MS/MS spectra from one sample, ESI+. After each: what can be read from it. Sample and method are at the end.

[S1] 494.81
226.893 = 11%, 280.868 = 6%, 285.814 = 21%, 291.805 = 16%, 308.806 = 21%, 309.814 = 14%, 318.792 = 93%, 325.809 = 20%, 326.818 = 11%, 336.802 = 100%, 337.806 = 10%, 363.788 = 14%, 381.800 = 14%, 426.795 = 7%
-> Reads as inorganic or metal-containing ion. tR 10.1 min.

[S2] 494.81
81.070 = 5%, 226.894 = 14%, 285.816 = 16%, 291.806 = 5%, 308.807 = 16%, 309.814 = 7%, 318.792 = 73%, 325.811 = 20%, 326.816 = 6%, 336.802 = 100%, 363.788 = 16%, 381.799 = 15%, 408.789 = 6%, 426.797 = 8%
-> Reads as inorganic or metal-containing ion. tR 10.1 min.

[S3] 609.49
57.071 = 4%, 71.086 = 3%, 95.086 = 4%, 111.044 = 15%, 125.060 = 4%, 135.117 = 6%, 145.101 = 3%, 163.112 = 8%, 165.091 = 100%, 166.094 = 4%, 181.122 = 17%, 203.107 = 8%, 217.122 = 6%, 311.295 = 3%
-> Fragments with one fitting formula: 111.044 C6H7O2+. Formula: undetermined. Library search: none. tR 10.1 min.

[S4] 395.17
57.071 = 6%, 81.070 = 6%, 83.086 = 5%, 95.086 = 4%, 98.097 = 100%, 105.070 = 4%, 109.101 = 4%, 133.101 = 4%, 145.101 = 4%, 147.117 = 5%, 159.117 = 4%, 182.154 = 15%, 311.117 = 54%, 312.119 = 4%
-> Fragments with one fitting formula: 147.117 C11H15+, 98.097 C6H12N+, 81.070 C6H9+, 57.071 C4H9+. Formula: undetermined. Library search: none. tR 10.1 min.

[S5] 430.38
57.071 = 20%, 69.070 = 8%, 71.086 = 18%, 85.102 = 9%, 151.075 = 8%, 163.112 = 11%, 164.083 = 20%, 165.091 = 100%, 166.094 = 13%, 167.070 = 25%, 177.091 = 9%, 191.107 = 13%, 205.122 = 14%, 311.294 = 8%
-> Fragments with one fitting formula: 85.102 C6H13+, 71.086 C5H11+, 69.070 C5H9+, 57.071 C4H9+. Formula: undetermined. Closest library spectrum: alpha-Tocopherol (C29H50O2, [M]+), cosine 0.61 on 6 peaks; too weak to name it. tR 10.2 min.

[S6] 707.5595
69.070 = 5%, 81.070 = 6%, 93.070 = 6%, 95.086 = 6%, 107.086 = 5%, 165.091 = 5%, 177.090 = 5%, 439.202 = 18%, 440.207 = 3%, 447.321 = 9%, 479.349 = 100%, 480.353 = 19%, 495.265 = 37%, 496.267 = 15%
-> Fragments with one fitting formula: 107.086 C8H11+, 95.086 C7H11+, 93.070 C7H9+, 81.070 C6H9+, 69.070 C5H9+. Formula: undetermined. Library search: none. tR 10.1 min.

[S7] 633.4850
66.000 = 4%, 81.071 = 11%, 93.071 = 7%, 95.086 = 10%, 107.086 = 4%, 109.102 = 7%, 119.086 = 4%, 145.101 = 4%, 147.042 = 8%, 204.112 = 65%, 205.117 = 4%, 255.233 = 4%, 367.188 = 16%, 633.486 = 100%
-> Fragments with one fitting formula: 145.101 C11H13+, 119.086 C9H11+, 109.102 C8H13+, 107.086 C8H11+, 95.086 C7H11+, 93.071 C7H9+, 81.071 C6H9+. Formula: undetermined. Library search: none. tR 10.1 min.

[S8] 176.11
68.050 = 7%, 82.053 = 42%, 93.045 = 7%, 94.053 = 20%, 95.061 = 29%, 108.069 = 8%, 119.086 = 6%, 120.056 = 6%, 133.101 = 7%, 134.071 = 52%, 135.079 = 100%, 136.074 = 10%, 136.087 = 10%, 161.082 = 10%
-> Formula: undetermined. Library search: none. tR 10.1 min.

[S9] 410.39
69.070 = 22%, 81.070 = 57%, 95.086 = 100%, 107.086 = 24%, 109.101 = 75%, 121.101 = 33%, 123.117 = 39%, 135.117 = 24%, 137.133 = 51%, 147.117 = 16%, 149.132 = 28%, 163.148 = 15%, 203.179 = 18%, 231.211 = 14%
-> Fragments with one fitting formula: 163.148 C12H19+, 149.132 C11H17+, 147.117 C11H15+, 137.133 C10H17+, 123.117 C9H15+, 109.101 C8H13+, 107.086 C8H11+, 95.086 C7H11+, 81.070 C6H9+, 69.070 C5H9+. Formula: undetermined. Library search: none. tR 10.1 min.

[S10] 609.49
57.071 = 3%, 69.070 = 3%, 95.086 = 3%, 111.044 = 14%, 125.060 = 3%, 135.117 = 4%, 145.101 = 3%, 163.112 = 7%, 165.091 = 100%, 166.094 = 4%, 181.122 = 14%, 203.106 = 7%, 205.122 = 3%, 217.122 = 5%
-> Fragments with one fitting formula: 111.044 C6H7O2+. Formula: undetermined. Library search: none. tR 10.1 min.

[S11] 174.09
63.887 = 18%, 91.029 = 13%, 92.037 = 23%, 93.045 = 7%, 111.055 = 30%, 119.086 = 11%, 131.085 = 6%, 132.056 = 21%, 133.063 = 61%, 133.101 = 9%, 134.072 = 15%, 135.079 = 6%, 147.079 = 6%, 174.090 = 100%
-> Fragments with one fitting formula: 134.072 C7H8N3+, 132.056 C7H6N3+, 131.085 C10H11+, 119.086 C9H11+. Formula: undetermined. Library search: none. tR 10.1 min.

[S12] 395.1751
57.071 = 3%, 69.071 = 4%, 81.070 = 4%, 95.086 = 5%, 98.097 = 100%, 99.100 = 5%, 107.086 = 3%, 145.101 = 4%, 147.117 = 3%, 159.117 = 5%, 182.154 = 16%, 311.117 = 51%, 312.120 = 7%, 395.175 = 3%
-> Fragments with one fitting formula: 98.097 C6H12N+. Formula: undetermined. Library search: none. tR 10.2 min.

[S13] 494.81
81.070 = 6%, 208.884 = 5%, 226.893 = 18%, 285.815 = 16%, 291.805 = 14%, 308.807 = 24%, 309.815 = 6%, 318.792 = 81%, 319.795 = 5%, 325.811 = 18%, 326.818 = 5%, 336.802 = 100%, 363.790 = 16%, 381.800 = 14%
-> Reads as inorganic or metal-containing ion. tR 10.2 min.

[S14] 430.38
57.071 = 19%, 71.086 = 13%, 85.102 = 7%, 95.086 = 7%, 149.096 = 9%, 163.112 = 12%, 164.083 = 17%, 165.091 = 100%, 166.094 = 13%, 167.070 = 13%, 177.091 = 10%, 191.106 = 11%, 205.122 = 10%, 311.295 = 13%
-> Fragments with one fitting formula: 95.086 C7H11+, 85.102 C6H13+, 71.086 C5H11+, 57.071 C4H9+. Formula: undetermined. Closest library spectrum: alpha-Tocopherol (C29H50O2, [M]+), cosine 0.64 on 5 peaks; too weak to name it. tR 10.1 min.

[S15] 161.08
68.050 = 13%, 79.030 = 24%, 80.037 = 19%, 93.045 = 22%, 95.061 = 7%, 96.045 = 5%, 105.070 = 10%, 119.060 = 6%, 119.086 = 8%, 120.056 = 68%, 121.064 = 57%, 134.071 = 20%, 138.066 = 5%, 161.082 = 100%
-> Fragments with one fitting formula: 96.045 C5H6NO+, 95.061 C5H7N2+, 93.045 C5H5N2+, 79.030 C4H3N2+, 68.050 C4H6N+. Formula: undetermined. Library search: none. tR 10.2 min.

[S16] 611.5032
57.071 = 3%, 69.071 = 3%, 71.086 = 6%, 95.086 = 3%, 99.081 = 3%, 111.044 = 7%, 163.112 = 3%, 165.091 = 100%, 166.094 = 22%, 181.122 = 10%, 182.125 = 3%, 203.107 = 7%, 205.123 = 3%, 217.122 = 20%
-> Fragments with one fitting formula: 111.044 C6H7O2+, 71.086 C5H11+. Formula: undetermined. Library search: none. tR 10.1 min.

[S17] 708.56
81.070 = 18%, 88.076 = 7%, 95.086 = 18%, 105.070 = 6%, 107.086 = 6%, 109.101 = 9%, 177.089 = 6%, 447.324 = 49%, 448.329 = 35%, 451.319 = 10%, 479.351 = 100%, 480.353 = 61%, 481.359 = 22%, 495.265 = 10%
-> Ion C44H76NaO5+, likely [M+Na]+ of C44H76O5; structure open. The selected precursor is its M+1 isotope peak. tR 10.2 min.

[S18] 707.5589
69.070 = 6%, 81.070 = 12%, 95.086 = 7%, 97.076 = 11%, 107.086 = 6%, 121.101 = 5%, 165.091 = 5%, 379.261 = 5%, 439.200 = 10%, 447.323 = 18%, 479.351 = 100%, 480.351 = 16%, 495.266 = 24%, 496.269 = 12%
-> Fragments with one fitting formula: 107.086 C8H11+, 97.076 C5H9N2+, 95.086 C7H11+, 81.070 C6H9+, 69.070 C5H9+. Formula: undetermined. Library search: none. tR 10.1 min.

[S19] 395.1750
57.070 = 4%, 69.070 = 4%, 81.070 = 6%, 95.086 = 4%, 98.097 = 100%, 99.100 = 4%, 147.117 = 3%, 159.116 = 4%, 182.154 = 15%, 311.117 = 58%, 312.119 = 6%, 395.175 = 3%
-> Fragments with one fitting formula: 98.097 C6H12N+, 81.070 C6H9+. Formula: undetermined. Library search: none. tR 10.1 min.

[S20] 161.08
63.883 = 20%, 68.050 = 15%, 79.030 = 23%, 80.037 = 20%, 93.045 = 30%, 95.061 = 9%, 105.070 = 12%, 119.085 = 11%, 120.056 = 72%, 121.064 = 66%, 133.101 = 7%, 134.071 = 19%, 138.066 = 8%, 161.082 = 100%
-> Fragments with one fitting formula: 95.061 C5H7N2+, 93.045 C5H5N2+, 79.030 C4H3N2+, 68.050 C4H6N+. Formula: undetermined. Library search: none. tR 10.1 min.

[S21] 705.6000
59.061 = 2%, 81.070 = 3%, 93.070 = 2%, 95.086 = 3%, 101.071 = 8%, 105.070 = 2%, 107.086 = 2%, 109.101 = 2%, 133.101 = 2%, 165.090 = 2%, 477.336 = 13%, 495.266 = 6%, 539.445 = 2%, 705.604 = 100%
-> Fragments with one fitting formula: 109.101 C8H13+, 107.086 C8H11+, 105.070 C8H9+, 101.071 C4H9N2O+, 95.086 C7H11+, 93.070 C7H9+, 81.070 C6H9+, 59.061 C2H7N2+. Formula: undetermined. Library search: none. tR 10.2 min.

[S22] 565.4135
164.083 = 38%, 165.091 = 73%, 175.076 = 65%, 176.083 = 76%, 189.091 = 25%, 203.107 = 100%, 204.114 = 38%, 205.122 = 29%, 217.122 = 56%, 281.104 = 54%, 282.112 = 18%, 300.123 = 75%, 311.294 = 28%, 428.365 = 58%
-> Formula: undetermined. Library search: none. tR 10.1 min.

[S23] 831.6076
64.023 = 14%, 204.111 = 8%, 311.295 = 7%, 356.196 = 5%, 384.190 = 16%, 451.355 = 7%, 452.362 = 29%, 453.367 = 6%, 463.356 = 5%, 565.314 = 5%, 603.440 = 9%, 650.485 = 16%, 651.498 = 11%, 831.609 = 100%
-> Formula: undetermined. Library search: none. tR 10.2 min.

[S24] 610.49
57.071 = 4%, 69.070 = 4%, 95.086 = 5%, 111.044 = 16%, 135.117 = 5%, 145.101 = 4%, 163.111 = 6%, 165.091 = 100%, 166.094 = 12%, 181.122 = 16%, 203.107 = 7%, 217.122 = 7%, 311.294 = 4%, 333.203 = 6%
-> Fragments with one fitting formula: 111.044 C6H7O2+, 95.086 C7H11+. Formula: undetermined. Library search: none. tR 10.1 min.

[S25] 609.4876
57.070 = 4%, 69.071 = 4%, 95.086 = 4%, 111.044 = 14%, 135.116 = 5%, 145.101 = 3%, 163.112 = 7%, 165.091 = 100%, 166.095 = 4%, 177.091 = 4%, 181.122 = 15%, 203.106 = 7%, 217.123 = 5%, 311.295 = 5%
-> Fragments with one fitting formula: 111.044 C6H7O2+. Formula: undetermined. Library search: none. tR 10.2 min.

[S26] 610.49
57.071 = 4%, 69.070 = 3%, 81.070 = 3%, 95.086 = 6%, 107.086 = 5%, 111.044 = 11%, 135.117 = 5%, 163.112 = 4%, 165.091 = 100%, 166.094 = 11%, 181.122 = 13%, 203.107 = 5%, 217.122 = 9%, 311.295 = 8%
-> Fragments with one fitting formula: 111.044 C6H7O2+, 95.086 C7H11+. Formula: undetermined. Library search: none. tR 10.2 min.

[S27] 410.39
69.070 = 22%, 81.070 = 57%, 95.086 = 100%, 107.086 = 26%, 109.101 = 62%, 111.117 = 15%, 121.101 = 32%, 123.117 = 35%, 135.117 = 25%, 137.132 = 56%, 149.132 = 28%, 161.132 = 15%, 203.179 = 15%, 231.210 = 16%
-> Fragments with one fitting formula: 161.132 C12H17+, 149.132 C11H17+, 137.132 C10H17+, 123.117 C9H15+, 111.117 C8H15+, 109.101 C8H13+, 107.086 C8H11+, 95.086 C7H11+, 81.070 C6H9+, 69.070 C5H9+. Formula: undetermined. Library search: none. tR 10.0 min.

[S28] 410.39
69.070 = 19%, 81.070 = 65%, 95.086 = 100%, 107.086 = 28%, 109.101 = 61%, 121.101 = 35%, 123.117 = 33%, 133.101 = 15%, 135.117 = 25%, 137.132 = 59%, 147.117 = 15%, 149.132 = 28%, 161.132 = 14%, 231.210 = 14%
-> Fragments with one fitting formula: 161.132 C12H17+, 149.132 C11H17+, 147.117 C11H15+, 137.132 C10H17+, 123.117 C9H15+, 109.101 C8H13+, 107.086 C8H11+, 95.086 C7H11+, 81.070 C6H9+, 69.070 C5H9+. Formula: undetermined. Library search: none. tR 10.1 min.

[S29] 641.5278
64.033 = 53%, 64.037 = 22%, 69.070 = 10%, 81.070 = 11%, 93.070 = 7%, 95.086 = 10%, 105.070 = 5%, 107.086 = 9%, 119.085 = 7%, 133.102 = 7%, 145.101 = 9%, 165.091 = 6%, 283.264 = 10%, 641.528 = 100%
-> Fragments with one fitting formula: 145.101 C11H13+, 119.085 C9H11+, 107.086 C8H11+, 105.070 C8H9+, 95.086 C7H11+, 93.070 C7H9+, 81.070 C6H9+, 69.070 C5H9+. Formula: undetermined. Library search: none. tR 10.0 min.

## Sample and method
Organism or sample type: Euphorbiaceae
MS platform: Q-Exactive Plus
Preparation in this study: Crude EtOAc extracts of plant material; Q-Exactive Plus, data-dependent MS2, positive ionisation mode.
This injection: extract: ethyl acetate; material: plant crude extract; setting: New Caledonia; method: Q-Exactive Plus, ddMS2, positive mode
Project: New Caledonian Euphorbiaceae part1
MassIVE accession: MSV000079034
